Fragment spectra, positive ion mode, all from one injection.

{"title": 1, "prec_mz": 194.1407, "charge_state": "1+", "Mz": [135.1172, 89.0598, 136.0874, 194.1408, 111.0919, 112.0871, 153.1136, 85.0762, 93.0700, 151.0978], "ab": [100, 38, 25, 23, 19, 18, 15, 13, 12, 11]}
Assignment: Ion formula C9H16N5+; adduct and structure open. This ion alone may not settle the call. RT = 448 s

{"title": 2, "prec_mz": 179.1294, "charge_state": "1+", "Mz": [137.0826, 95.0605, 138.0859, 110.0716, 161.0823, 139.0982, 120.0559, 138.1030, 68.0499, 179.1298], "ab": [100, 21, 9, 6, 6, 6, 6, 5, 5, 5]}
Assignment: Likely formula C9H14N4 ([M+H]+, ion C9H15N4+). RT = 439 s.
Annotated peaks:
68.0499 = C4H6N+ (loss of C5H9N3)
95.0605 = C5H7N2+ (loss of C4H8N2)
110.0716 = C5H8N3+ (loss of C4H7N)
120.0559 = C6H6N3+ (loss of C3H9N)
137.0826 = C6H9N4+ (loss of C3H6)
138.1030 = C7H12N3+ (loss of C2H3N)
139.0982 = C6H11N4+ (loss of C3H4)
179.1298 = C9H15N4+ (precursor)

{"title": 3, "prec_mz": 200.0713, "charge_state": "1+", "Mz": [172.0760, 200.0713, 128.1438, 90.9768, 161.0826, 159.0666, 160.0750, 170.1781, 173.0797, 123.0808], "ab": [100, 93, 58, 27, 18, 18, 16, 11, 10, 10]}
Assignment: Mass differences fit CO to 172.0760. Low-mass fragments fit 159.0666 C8H7N4+. No formula scored well. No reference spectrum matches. RT = 422 s

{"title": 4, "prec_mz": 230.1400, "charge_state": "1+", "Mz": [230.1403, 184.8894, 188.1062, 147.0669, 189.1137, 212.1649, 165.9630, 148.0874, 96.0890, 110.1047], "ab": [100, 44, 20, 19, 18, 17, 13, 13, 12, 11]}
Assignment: Ion formula probably C12H16N5+. This ion alone may not settle the call. RT = 434 s

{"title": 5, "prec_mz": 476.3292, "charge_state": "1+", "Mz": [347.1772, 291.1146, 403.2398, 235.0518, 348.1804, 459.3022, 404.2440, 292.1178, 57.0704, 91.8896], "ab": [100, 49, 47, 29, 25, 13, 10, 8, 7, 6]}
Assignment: Tentatively bis(2,4-ditert-butylphenyl) hydrogen phosphite, CC(C)(C)c1ccc(OP(O)Oc2ccc(C(C)(C)C)cc2C(C)(C)C)c(C(C)(C)C)c1 (C28H43O3P, [M+NH4]+). RT = 453 s.
Candidates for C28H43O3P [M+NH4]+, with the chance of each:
58% bis(2,4-ditert-butylphenyl) hydrogen phosphite, CC(C)(C)c1ccc(OP(O)Oc2ccc(C(C)(C)C)cc2C(C)(C)C)c(C(C)(C)C)c1
42% other
Annotated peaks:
57.0704 = C4H9+
235.0518 = C12H12O3P+
291.1146 = C16H20O3P+ (loss of C12H27N)
347.1772 = C20H28O3P+ (loss of C8H19N)
403.2398 = C24H36O3P+ (loss of C4H11N)
459.3022 = C28H44O3P+ (loss of NH3)

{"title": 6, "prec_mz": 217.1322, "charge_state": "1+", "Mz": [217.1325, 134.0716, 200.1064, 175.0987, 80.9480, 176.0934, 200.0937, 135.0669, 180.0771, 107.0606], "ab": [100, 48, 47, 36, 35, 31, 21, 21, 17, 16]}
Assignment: Mass differences fit NH3 to 200.1064. Low-mass fragments fit 107.0606 C6H7N2+. No formula scored well. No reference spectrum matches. RT = 457 s

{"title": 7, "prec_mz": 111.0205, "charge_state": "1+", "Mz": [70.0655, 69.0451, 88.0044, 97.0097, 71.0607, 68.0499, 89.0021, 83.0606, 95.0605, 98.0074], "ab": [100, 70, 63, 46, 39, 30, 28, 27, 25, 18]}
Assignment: No formula scored well. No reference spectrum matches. RT = 431 s

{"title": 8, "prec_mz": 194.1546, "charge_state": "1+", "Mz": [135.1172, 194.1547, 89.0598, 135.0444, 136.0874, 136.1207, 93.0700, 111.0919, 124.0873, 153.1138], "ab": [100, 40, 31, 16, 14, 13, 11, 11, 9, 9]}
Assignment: Ion formula probably C12H20NO+. The call may need more than this one scan. RT = 434 s.
Annotated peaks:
93.0700 = C7H9+ (loss of C5H11NO)
135.1172 = C10H15+ (loss of C2H5NO)
194.1547 = C12H20NO+ (precursor)

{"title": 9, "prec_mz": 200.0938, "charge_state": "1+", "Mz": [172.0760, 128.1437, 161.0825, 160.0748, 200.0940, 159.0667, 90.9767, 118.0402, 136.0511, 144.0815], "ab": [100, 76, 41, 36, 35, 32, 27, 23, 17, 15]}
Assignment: Ion formula probably C10H10N5+. The call may need more than this one scan. RT = 430 s

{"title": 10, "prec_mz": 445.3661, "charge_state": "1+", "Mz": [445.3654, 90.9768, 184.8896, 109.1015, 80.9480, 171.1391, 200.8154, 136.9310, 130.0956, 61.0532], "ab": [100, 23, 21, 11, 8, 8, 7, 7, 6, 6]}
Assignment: Ion formula C27H50NaO3+; adduct and structure open. This ion alone may not settle the call. RT = 433 s

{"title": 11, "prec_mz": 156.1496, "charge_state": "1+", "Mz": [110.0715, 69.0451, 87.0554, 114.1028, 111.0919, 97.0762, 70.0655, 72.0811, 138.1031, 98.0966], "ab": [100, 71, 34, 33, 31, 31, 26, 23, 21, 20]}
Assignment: Likely formula C8H17N3 ([M+H]+, ion C8H18N3+). RT = 458 s.
Annotated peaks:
69.0451 = C3H5N2+ (loss of C5H13N)
70.0655 = C4H8N+ (loss of C4H10N2)
72.0811 = C4H10N+ (loss of C4H8N2)
97.0762 = C5H9N2+ (loss of C3H9N)
98.0966 = C6H12N+ (loss of C2H6N2)
111.0919 = C6H11N2+ (loss of C2H7N)
114.1028 = C5H12N3+ (loss of C3H6)

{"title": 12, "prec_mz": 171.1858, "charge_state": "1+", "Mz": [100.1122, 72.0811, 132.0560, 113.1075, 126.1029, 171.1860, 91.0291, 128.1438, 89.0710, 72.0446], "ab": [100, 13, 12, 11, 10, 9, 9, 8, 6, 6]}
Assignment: Likely formula C10H22N2 ([M+H]+, ion C10H23N2+). RT = 445 s.
Annotated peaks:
72.0811 = C4H10N+ (loss of C6H13N)
100.1122 = C6H14N+ (loss of C4H9N)
113.1075 = C6H13N2+ (loss of C4H10)
128.1438 = C8H18N+ (loss of C2H5N)
171.1860 = C10H23N2+ (precursor)

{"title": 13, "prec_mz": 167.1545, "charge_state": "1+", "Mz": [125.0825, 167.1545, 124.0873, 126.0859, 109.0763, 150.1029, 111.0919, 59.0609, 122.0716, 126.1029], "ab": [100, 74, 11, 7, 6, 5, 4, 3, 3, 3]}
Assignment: Ion formula probably C10H19N2+. The call may need more than this one scan. Some main peaks are unassigned, so the spectrum may be mixed. RT = 443 s

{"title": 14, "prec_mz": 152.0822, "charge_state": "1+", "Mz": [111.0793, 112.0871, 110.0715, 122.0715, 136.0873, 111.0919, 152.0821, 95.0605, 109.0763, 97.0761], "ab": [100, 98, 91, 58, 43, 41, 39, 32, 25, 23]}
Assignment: Likely formula C7H9N3O ([M+H]+, ion C7H10N3O+). RT = 459 s.
Annotated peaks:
95.0605 = C5H7N2+ (loss of C2H3NO)
97.0761 = C5H9N2+ (loss of C2HNO)
109.0763 = C6H9N2+ (loss of HNCO)
110.0715 = C5H8N3+ (loss of C2H2O)
122.0715 = C6H8N3+ (loss of CH2O)
152.0821 = C7H10N3O+ (precursor)

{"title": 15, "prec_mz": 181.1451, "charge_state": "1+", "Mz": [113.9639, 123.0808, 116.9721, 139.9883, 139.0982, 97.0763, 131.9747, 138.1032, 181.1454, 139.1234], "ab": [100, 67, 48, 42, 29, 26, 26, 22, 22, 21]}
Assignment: Ion formula probably C9H17N4+. The call may need more than this one scan. Some main peaks are unassigned, so the spectrum may be mixed. RT = 436 s

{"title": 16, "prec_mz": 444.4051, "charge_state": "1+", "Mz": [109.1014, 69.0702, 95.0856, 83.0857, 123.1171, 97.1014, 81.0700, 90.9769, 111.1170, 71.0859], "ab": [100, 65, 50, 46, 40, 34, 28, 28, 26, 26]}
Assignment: Likely formula C26H50O4 ([M+NH4]+, ion C26H54NO4+). RT = 420 s.
Annotated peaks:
69.0702 = C5H9+
71.0859 = C5H11+
81.0700 = C6H9+
83.0857 = C6H11+
95.0856 = C7H11+
97.1014 = C7H13+
109.1014 = C8H13+
111.1170 = C8H15+
123.1171 = C9H15+

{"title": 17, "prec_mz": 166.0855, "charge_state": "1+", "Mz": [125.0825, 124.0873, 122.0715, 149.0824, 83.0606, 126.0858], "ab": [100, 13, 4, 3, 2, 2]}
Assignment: Low-mass fragments fit 125.0825 C5H9N4+, 124.0873 C6H10N3+. No formula scored well. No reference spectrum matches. RT = 458 s

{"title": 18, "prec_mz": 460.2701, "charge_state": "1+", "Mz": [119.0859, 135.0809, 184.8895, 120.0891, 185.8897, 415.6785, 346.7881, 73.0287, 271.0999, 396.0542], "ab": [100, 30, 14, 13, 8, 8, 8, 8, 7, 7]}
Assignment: Ion formula probably C26H38NO6+. This scan alone may not settle the call. RT = 429 s.
Annotated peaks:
73.0287 = C3H5O2+
119.0859 = C9H11+
135.0809 = C9H11O+

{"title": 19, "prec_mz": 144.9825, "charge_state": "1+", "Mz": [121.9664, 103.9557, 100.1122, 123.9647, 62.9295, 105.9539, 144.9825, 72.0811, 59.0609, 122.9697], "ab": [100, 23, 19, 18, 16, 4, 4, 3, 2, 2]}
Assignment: Reads as inorganic or metal-containing ion. RT = 439 s

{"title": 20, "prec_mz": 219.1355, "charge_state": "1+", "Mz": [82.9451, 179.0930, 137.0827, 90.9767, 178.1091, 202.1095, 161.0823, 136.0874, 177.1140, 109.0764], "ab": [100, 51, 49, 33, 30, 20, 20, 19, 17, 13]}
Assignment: Likely formula C10H14N6 ([M+H]+, ion C10H15N6+). This scan alone may not settle the call. RT = 442 s.
Annotated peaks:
109.0764 = C6H9N2+ (loss of C4H6N4)
136.0874 = C7H10N3+ (loss of C3H5N3)
137.0827 = C6H9N4+ (loss of C4H6N2)
161.0823 = C8H9N4+ (loss of C2H6N2)
178.1091 = C8H12N5+ (loss of C2H3N)
202.1095 = C10H12N5+ (loss of NH3)

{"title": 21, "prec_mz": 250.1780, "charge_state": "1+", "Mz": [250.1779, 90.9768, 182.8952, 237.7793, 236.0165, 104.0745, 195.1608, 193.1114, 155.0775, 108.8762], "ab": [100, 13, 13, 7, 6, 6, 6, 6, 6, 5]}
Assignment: Ion formula C13H25NNaO2+; adduct and structure open. This ion alone may not settle the call. RT = 430 s

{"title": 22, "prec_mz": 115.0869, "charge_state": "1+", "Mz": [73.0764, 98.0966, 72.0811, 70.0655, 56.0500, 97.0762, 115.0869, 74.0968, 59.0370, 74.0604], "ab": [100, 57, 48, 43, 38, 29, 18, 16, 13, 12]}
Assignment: Likely formula C5H10N2O ([M+H]+, ion C5H11N2O+). RT = 437 s.
Annotated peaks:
56.0500 = C3H6N+ (loss of C2H5NO)
70.0655 = C4H8N+ (loss of CH3NO)
72.0811 = C4H10N+ (loss of HNCO)
73.0764 = C3H9N2+ (loss of C2H2O)
74.0604 = C3H8NO+ (loss of C2H3N)
97.0762 = C5H9N2+ (loss of H2O)
115.0869 = C5H11N2O+ (precursor)

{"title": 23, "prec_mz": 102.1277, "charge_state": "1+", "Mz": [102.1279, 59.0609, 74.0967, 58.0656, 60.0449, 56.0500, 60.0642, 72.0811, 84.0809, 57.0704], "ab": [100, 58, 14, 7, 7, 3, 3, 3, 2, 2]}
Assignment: Ion formula C6H16N+; adduct and structure open. RT = 450 s

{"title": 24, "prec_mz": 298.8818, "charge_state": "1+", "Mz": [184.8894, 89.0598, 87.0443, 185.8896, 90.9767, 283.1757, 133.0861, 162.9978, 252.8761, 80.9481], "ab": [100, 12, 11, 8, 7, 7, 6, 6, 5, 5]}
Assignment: Reads as inorganic or metal-containing ion. RT = 428 s

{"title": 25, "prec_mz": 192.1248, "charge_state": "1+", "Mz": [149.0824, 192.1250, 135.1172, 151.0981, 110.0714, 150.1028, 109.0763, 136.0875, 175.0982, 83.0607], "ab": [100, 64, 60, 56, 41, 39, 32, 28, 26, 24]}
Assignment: Ion formula probably C9H14N5+. RT = 449 s.
Annotated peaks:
83.0607 = C4H7N2+ (loss of C5H7N3)
109.0763 = C6H9N2+ (loss of C3H5N3)
110.0714 = C5H8N3+ (loss of C4H6N2)
136.0875 = C7H10N3+ (loss of C2H4N2)
149.0824 = C7H9N4+ (loss of C2H5N)
150.1028 = C8H12N3+ (loss of CH2N2)
151.0981 = C7H11N4+ (loss of C2H3N)
175.0982 = C9H11N4+ (loss of NH3)
192.1250 = C9H14N5+ (precursor)

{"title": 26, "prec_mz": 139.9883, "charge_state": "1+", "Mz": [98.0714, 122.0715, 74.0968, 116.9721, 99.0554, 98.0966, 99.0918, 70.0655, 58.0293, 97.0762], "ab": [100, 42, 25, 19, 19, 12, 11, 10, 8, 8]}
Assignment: No formula scored well. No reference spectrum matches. RT = 424 s

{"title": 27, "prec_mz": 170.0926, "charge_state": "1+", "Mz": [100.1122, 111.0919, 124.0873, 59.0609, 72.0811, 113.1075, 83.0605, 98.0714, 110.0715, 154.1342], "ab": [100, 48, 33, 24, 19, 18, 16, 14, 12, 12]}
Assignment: Likely formula C7H11N3O2 ([M+H]+, ion C7H12N3O2+). RT = 452 s.
Candidates, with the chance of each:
6% 1-Methyl-L-histidine, Cn1cnc(CC(N)C(=O)O)c1 as [M+H]+
6% 3-methylhistidine, C[n+]1c[nH]cc1CC(N)C(=O)O as [M+H]+
4% 2-(1H-imidazol-5-ylmethylamino)propanoic acid, CC(NCc1cnc[nH]1)C(=O)O as [M+H]+
84% other
Annotated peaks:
59.0609 = C2H7N2+ (loss of C5H5NO2)
72.0811 = C4H10N+ (loss of C3H2N2O2)
83.0605 = C4H7N2+ (loss of C3H5NO2)
98.0714 = C4H8N3+ (loss of C3H4O2)
110.0715 = C5H8N3+ (loss of C2H4O2)
111.0919 = C6H11N2+ (loss of CHNO2)
124.0873 = C6H10N3+ (loss of CH2O2)

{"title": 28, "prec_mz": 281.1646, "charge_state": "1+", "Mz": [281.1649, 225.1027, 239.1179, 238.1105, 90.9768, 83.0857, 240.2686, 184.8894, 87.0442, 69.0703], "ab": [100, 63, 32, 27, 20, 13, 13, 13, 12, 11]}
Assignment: Reads as metal adduct ion. RT = 431 s

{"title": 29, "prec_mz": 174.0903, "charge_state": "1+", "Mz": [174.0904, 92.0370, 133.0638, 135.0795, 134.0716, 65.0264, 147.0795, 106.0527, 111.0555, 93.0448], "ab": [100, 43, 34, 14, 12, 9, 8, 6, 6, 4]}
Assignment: Mass differences fit HCN to 147.0795. Low-mass fragments fit 134.0716 C7H8N3+. No formula scored well. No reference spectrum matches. RT = 454 s

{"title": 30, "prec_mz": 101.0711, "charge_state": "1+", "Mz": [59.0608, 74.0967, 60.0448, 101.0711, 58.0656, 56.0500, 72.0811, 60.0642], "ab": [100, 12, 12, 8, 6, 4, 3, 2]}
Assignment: Likely formula C4H8N2O ([M+H]+, ion C4H9N2O+). RT = 444 s.
Annotated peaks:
58.0656 = C3H8N+ (loss of HNCO)
59.0608 = C2H7N2+ (loss of C2H2O)
60.0448 = C2H6NO+ (loss of C2H3N)
101.0711 = C4H9N2O+ (precursor)

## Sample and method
Source: Mus musculus
Instrument: Q Exactive
Preparation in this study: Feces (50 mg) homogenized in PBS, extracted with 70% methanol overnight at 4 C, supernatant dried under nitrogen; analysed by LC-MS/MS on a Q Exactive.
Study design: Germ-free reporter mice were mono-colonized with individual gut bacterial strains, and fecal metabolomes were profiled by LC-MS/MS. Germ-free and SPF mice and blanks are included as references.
Treatment: mono-colonized with Bacteroides dorei
Material: feces
Study: Mono-Colonized GF Reporter Mice
